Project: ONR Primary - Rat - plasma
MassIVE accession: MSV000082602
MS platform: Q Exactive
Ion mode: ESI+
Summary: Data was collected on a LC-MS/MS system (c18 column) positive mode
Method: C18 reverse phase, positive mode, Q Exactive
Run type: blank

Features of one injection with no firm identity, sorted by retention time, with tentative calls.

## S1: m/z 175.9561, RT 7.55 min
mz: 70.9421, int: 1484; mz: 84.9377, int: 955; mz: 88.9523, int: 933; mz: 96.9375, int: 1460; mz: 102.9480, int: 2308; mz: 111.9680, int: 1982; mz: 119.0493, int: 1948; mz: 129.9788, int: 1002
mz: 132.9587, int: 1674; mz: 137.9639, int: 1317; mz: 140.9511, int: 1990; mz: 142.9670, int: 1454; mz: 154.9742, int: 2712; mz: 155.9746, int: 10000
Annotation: Reads as inorganic or metal-containing ion.

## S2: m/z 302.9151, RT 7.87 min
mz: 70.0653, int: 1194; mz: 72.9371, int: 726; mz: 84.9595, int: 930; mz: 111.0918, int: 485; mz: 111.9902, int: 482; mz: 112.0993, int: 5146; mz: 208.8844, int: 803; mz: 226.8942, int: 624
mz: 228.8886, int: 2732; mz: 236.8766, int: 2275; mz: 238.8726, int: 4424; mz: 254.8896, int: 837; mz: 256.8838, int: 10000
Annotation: Reads as inorganic or metal-containing ion.

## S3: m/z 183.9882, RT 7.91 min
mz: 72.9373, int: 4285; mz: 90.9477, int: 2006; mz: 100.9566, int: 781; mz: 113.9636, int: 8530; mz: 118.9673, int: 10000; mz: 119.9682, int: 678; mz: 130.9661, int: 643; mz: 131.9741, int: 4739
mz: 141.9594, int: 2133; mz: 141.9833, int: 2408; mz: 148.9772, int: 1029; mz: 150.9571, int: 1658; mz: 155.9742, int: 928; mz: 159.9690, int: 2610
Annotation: Reads as inorganic or metal-containing ion.

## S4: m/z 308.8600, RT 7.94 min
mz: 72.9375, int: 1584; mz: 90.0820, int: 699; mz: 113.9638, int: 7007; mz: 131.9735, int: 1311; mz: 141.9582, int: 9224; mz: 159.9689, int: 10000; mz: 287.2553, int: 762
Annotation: Reads as inorganic or metal-containing ion.

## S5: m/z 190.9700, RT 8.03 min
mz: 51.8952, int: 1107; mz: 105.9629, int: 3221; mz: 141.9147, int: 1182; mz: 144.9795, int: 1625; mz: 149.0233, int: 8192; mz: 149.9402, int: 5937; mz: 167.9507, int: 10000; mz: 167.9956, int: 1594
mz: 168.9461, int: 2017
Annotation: Reads as inorganic or metal-containing ion.

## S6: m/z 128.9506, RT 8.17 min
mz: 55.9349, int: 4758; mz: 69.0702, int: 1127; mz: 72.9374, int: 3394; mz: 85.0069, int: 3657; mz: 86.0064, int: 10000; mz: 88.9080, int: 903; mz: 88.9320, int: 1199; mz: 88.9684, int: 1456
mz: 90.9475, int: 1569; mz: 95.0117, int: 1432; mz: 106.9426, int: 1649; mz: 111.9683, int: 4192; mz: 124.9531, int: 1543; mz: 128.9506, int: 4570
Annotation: Reads as inorganic or metal-containing ion.

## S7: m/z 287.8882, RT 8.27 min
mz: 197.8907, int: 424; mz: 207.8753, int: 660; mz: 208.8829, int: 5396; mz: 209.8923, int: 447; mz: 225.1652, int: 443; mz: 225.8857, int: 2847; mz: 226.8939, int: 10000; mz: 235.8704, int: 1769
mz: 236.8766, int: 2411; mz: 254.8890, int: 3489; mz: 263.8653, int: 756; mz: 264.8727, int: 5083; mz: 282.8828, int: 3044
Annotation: Reads as inorganic or metal-containing ion.

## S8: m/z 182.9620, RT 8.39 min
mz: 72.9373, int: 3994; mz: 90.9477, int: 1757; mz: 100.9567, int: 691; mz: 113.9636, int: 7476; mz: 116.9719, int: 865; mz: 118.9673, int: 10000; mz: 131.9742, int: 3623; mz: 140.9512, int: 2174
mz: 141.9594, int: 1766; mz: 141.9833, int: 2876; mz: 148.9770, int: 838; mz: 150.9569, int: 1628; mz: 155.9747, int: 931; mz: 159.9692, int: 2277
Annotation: Reads as inorganic or metal-containing ion.

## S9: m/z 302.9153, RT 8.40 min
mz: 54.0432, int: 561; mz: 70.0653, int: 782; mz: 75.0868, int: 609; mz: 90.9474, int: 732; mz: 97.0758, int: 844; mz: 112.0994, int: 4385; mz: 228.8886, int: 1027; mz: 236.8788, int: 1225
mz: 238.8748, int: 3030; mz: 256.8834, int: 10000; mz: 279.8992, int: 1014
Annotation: Reads as inorganic or metal-containing ion.

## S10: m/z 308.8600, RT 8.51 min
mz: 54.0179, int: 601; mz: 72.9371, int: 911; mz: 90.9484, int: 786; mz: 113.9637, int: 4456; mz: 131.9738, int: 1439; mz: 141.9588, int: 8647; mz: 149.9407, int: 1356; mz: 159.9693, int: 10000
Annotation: Reads as inorganic or metal-containing ion.

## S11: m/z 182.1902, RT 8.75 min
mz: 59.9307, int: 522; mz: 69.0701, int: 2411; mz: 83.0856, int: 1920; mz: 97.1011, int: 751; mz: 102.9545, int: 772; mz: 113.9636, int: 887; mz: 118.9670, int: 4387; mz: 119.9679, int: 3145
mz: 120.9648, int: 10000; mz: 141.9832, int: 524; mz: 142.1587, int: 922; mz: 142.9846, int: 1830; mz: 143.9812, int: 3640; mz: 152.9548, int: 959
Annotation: Composition C12H24N+; not identified further. Much of the strong signal is not assigned to this ion.

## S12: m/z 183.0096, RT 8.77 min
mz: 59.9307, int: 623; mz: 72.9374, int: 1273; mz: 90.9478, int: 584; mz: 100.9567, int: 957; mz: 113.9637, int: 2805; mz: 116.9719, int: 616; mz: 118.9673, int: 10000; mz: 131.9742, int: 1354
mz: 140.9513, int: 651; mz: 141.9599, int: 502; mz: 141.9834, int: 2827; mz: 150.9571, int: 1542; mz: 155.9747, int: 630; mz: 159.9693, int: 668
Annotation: Reads as inorganic or metal-containing ion.

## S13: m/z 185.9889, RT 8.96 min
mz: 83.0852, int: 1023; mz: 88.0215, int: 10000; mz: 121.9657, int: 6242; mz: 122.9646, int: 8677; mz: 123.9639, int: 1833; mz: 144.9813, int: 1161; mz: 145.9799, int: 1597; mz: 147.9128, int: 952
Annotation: Reads as inorganic or metal-containing ion.

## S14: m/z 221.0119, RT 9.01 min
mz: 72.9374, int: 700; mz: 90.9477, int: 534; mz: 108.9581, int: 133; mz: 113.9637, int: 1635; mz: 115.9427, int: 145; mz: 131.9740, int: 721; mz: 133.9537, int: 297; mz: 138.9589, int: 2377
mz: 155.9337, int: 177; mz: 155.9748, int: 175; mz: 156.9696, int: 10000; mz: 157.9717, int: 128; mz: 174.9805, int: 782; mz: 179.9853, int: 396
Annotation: Reads as inorganic or metal-containing ion.

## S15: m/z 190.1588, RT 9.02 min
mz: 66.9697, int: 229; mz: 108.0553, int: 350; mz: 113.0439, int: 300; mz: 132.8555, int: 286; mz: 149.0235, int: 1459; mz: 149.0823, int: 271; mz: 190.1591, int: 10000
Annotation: No confident formula. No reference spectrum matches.

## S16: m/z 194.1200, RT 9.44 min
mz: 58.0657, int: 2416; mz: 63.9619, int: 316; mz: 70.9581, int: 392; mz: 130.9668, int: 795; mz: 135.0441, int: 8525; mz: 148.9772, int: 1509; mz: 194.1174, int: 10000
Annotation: Ion C11H16NO2+, likely [M+H]+ of C11H15NO2; structure open.
Peaks: m/z 194.1174 precursor; m/z 135.0441 C8H7O2+ (C3H9N lost); m/z 58.0657 C3H8N+
Ranked candidates for C11H15NO2 [M+H]+: Butyl 4-aminobenzoate, CCCCOC(=O)c1ccc(N)cc1 (35%); pentyl pyridine-4-carboxylate, CCCCCOC(=O)c1ccncc1 (4%); not listed (61%)

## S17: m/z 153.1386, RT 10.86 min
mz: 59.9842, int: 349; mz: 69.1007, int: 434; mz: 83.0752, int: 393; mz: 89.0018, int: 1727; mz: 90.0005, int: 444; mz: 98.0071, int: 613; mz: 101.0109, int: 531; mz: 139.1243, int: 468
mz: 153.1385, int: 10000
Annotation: Ion formula probably C9H17N2+.

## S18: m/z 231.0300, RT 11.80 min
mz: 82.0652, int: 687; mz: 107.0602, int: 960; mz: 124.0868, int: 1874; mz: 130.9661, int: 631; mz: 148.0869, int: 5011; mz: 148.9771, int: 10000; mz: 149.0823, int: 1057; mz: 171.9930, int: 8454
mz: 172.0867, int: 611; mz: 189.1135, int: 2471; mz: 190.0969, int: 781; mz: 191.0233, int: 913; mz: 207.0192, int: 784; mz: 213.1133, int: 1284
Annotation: Probably not a sample metabolite as such: iron adduct ion, FeC6H13N3O3+.

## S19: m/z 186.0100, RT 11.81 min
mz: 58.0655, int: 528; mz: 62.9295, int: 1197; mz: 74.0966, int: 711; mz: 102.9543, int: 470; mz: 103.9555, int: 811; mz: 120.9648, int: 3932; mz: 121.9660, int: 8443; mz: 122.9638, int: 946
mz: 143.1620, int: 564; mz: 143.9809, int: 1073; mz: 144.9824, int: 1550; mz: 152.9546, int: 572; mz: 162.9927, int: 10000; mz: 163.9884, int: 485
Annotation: Reads as inorganic or metal-containing ion.

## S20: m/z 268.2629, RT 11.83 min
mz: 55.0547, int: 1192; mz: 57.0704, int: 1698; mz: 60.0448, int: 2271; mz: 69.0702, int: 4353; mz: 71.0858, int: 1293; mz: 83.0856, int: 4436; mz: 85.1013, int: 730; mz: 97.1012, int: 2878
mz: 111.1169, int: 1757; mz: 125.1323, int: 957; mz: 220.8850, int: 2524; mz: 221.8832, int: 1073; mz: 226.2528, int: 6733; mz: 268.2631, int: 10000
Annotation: Ion C17H34NO+, likely [M+H]+ of C17H33NO; structure open.
Peaks: m/z 268.2631 precursor; m/z 226.2528 C15H32N+ (C2H2O lost); m/z 125.1323 C9H17+; m/z 111.1169 C8H15+; m/z 97.1012 C7H13+; m/z 85.1013 C6H13+; m/z 83.0856 C6H11+; m/z 71.0858 C5H11+; m/z 69.0702 C5H9+; m/z 60.0448 C2H6NO+; m/z 57.0704 C4H9+; m/z 55.0547 C4H7+
Ranked candidates for C17H33NO [M+H]+: N-[(E)-pentadec-2-enyl]acetamide, CCCCCCCCCCCCC=CCNC(C)=O (26%); not listed (74%)

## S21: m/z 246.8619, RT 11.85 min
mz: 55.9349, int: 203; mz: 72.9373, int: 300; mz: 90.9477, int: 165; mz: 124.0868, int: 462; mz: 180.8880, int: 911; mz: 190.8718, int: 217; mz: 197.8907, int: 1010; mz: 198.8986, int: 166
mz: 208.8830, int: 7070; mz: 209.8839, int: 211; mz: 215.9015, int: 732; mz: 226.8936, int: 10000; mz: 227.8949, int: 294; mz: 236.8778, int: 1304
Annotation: Reads as inorganic or metal-containing ion.

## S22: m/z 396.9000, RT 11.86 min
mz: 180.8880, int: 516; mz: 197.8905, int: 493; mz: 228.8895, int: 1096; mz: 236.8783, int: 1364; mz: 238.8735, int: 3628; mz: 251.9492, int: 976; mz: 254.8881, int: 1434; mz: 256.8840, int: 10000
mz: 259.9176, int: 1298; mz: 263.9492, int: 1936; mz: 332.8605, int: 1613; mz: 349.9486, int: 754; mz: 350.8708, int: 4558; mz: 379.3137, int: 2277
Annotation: Reads as inorganic or metal-containing ion.

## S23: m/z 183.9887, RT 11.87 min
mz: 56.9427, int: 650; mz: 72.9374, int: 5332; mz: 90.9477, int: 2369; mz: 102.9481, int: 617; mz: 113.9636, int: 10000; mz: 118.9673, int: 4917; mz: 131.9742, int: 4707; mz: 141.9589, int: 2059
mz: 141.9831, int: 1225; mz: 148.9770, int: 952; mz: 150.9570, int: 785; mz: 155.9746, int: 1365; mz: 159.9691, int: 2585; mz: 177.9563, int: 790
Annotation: Reads as inorganic or metal-containing ion.

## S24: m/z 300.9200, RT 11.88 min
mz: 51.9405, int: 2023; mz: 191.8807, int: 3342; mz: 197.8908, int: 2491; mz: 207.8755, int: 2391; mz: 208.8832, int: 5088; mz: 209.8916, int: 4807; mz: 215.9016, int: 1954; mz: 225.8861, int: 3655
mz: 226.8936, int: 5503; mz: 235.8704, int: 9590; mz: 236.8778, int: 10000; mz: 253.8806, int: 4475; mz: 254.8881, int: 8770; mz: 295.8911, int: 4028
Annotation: Reads as inorganic or metal-containing ion.

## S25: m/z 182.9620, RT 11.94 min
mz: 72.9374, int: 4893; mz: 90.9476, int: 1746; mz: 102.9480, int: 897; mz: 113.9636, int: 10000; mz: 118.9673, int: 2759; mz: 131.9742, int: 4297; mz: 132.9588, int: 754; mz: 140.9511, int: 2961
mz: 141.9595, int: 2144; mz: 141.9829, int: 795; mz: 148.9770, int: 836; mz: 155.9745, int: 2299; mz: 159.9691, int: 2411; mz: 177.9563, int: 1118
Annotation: Reads as inorganic or metal-containing ion.

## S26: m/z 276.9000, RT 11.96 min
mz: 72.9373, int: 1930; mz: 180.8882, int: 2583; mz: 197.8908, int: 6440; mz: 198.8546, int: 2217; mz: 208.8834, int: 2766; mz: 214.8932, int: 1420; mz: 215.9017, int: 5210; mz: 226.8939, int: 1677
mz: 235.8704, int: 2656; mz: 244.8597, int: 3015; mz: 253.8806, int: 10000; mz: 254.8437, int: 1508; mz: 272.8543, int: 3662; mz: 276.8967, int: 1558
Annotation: Reads as inorganic or metal-containing ion.

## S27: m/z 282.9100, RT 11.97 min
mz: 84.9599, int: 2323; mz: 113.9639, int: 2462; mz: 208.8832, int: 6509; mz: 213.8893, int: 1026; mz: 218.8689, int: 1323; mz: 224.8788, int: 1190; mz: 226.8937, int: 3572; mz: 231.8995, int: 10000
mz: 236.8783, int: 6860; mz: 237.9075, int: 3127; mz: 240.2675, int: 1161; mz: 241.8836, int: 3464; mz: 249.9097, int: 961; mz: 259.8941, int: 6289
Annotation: Reads as inorganic or metal-containing ion.

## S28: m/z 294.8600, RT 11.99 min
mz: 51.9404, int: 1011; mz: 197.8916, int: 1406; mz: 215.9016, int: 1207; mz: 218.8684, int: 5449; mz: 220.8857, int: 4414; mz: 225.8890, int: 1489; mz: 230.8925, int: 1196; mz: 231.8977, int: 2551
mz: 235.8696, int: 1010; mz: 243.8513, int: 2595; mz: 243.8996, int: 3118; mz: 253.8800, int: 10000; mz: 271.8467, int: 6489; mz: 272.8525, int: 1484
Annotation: Reads as inorganic or metal-containing ion.

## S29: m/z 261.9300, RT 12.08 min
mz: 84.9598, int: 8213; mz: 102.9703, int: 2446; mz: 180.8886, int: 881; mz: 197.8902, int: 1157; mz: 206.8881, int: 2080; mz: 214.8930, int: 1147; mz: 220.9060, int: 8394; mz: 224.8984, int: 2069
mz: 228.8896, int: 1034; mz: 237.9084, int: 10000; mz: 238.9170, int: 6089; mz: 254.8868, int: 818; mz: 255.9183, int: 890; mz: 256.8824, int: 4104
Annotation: Reads as inorganic or metal-containing ion.
